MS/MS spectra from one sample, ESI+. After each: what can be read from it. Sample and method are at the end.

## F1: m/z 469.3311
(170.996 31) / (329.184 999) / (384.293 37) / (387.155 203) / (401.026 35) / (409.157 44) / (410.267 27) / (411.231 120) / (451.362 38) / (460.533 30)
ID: Best ion formula, uncertain: C28H46NaO4+. A better scan would help confirm this. Much of the strong signal is not assigned to this ion. Retention time: 33.7 min.

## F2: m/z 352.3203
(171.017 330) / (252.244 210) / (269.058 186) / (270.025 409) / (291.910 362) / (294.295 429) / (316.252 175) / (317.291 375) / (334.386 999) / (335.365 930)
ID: Best ion formula, uncertain: C20H43NNaO2+. Another ion of the same compound would help confirm this. Much of the strong signal is not assigned to this ion. Retention time: 33.7 min.

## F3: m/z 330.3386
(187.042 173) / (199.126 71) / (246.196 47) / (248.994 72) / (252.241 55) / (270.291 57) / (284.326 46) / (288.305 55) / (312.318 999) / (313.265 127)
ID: Best ion formula, uncertain: C20H44NO2+. Much of the strong signal is not assigned to this ion. Retention time: 33.8 min.

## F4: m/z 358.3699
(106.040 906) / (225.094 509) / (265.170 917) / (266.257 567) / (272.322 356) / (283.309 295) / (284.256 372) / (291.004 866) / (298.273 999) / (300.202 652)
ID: Best ion formula, uncertain: C22H48NO2+. Retention time: 33.8 min.

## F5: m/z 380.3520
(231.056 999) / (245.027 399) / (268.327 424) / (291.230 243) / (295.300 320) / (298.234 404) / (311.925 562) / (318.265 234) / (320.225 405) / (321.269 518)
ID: Best ion formula, uncertain: C22H47NNaO2+. Another ion of the same compound would help confirm this. Much of the strong signal is not assigned to this ion. Retention time: 33.8 min.

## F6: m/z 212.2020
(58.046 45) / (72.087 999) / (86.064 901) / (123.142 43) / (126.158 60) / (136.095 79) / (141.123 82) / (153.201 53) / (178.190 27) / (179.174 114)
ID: Best ion formula, uncertain: C13H26NO+. A better scan would help confirm this. Much of the strong signal is not assigned to this ion. Retention time: 33.8 min.

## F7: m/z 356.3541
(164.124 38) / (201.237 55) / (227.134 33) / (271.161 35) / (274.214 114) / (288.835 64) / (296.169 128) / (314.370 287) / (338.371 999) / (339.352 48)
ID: Best ion formula, uncertain: C22H46NO2+. Much of the strong signal is not assigned to this ion. Retention time: 33.8 min.

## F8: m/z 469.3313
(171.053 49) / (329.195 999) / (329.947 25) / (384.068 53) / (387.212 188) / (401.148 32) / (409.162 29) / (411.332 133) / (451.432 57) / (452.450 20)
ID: Best ion formula, uncertain: C28H46NaO4+. A better scan would help confirm this. Much of the strong signal is not assigned to this ion. Retention time: 33.9 min.

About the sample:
Species: Homo sapiens
MS platform: LTQ Orbitrap Velos
Preparation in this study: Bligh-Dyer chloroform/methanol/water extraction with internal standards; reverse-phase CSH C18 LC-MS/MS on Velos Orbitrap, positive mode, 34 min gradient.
Material: cells
Time: 48 h
Strain: HEK293T
Study: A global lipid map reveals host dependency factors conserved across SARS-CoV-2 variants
